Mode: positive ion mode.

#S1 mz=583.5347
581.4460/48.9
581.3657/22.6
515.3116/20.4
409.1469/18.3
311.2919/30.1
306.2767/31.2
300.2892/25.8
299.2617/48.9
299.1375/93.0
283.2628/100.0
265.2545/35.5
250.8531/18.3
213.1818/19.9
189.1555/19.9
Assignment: Ion formula C36H71O5+; adduct and structure open. A better scan would help confirm this. Some main peaks are unassigned, so the spectrum may be mixed. RT = 9.4 min

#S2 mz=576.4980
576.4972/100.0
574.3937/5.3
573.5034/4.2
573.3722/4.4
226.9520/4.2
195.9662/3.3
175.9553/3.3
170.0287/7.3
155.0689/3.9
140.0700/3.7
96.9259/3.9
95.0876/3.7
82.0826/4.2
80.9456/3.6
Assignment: Ion formula C34H67NNaO4+; adduct and structure open. Another ion of the same compound would help confirm this. RT = 9.4 min

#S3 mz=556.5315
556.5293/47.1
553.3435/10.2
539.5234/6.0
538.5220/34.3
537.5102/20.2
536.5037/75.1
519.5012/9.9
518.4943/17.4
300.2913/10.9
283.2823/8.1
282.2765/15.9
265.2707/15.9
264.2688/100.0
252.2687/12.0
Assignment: Probably Cer 34:0;O3, C34H69NO4, as [M+H]+. RT = 9.4 min

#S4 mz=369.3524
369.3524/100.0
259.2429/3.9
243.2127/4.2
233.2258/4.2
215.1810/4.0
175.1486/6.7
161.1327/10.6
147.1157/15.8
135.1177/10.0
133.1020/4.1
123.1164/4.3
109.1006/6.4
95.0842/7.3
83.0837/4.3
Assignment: Tentatively 5-beta-cholestan-3-beta,6-beta-diol, CC(C)CCCC(C)C1CCC2C3CC(O)C4CC(O)CCC4(C)C3CCC12C or a related isomer (C27H48O2, [M+H-2H2O]+). Likely class: Steroids and steroid derivatives. RT = 9.5 min.
Assigned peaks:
m/z 369.3524 C27H45+ (precursor)
m/z 259.2429 C19H31+
m/z 233.2258 C17H29+
m/z 175.1486 C13H19+
m/z 161.1327 C12H17+
m/z 147.1157 C11H15+
m/z 133.1020 C10H13+
m/z 123.1164 C9H15+
m/z 109.1006 C8H13+
m/z 95.0842 C7H11+
Chance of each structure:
30% Cholesterol, CC(C)CCCC(C)C1CCC2C3CC=C4CC(O)CCC4(C)C3CCC12C as [M+H-H2O]+
5% 5-beta-cholestan-3-beta,6-beta-diol, CC(C)CCCC(C)C1CCC2C3CC(O)C4CC(O)CCC4(C)C3CCC12C as [M+H-2H2O]+
65% none of these

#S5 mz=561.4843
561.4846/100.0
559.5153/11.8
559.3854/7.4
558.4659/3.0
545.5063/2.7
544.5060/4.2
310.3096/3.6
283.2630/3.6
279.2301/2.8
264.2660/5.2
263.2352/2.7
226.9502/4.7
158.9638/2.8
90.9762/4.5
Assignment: Ion formula C34H66NaO4+; adduct and structure open. Another ion of the same compound would help confirm this. RT = 9.3 min

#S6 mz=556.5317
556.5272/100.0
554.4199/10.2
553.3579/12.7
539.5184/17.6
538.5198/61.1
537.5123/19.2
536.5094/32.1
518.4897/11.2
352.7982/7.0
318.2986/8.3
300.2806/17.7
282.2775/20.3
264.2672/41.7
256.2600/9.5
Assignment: A weak lead: Cer 34:0;O3, C34H69NO4, [M+H]+. RT = 9.4 min.
Assigned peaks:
m/z 556.5272 C34H70NO4+ (precursor)
m/z 538.5198 C34H68NO3+
m/z 318.2986 C18H40NO3+
m/z 282.2775 C18H36NO+
m/z 264.2672 C18H34N+

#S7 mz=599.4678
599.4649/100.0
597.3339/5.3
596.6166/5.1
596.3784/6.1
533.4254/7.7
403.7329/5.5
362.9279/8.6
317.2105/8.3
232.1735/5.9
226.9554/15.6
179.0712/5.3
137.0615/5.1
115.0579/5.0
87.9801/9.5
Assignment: Best ion formula, uncertain: C36H64NaO5+. Another ion of the same compound would help confirm this. RT = 9.3 min

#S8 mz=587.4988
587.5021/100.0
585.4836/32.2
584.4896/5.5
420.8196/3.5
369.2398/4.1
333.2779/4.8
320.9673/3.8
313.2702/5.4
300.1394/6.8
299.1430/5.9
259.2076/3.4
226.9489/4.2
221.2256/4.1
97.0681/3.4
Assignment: Best ion formula, uncertain: C36H68NaO4+. A better scan would help confirm this. RT = 9.3 min

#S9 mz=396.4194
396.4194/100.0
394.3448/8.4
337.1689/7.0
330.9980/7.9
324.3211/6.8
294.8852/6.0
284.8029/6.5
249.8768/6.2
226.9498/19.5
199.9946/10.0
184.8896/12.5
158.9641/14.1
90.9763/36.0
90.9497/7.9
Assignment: Best ion formula, uncertain: C26H54NO+. A better scan would help confirm this. RT = 9.3 min

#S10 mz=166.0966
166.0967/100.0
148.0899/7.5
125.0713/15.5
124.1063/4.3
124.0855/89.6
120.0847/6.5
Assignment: Likely formula C8H11N3O ([M+H]+, ion C8H12N3O+). RT = 9.5 min.
Assigned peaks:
m/z 166.0967 C8H12N3O+ (precursor)
m/z 125.0713 C6H9N2O+
m/z 124.0855 C6H10N3+

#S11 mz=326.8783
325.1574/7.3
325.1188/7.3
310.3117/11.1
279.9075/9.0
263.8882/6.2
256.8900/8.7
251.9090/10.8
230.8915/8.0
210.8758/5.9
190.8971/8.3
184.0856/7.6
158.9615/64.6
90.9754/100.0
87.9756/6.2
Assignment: Likely salt cluster ion: C2H4O4Cl2F3Na3K+. A better scan would help confirm this. RT = 9.3 min

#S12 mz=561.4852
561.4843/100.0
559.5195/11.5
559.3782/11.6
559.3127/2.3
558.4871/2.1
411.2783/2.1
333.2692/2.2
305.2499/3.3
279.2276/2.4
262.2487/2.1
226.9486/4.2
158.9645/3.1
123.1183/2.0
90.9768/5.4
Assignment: Ion formula C34H66NaO4+; adduct and structure open. Another ion of the same compound would help confirm this. RT = 9.3 min

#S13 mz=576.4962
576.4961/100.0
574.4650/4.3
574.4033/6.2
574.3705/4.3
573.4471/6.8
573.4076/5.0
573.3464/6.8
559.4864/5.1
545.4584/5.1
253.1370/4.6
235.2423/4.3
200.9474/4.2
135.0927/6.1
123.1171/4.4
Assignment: Ion formula C34H67NNaO4+; adduct and structure open. Another ion of the same compound would help confirm this. RT = 9.4 min

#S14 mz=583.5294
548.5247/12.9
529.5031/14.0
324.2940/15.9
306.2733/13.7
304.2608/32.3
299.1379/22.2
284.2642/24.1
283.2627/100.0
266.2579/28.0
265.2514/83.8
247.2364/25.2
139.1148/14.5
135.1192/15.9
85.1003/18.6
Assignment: Best ion formula, uncertain: C36H71O5+. RT = 9.4 min.
Assigned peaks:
m/z 283.2627 C18H35O2+
m/z 265.2514 C18H33O+
m/z 85.1003 C6H13+

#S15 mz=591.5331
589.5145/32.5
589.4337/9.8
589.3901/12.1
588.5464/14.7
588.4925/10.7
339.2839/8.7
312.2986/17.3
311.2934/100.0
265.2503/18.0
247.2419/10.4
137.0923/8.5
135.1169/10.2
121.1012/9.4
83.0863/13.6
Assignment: Best ion formula, uncertain: C38H71O4+. RT = 9.5 min.
Assigned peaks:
m/z 311.2934 C20H39O2+
m/z 265.2503 C18H33O+
m/z 247.2419 C18H31+
m/z 135.1169 C10H15+
m/z 121.1012 C9H13+
m/z 83.0863 C6H11+
Chance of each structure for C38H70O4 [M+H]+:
21% Polyoxyethylene dioleate, CCCCCCCCC=CCCCCCCCC(=O)OCCOC(=O)CCCCCCCC=CCCCCCCCC
4% 9-[(15Z,18Z)-tetracosa-15,18-dienoyl]oxytetradecanoic acid, CCCCCC=CCC=CCCCCCCCCCCCCCC(=O)OC(CCCCC)CCCCCCCC(=O)O
75% none of these

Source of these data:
Source: Homo sapiens
Mass spectrometer: impact
Method: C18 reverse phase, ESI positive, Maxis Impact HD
Time: day 12
Material: feces
Clinical group: healthy
Extract: ethanol-water (9:1)
Study: Malawi Legume Study
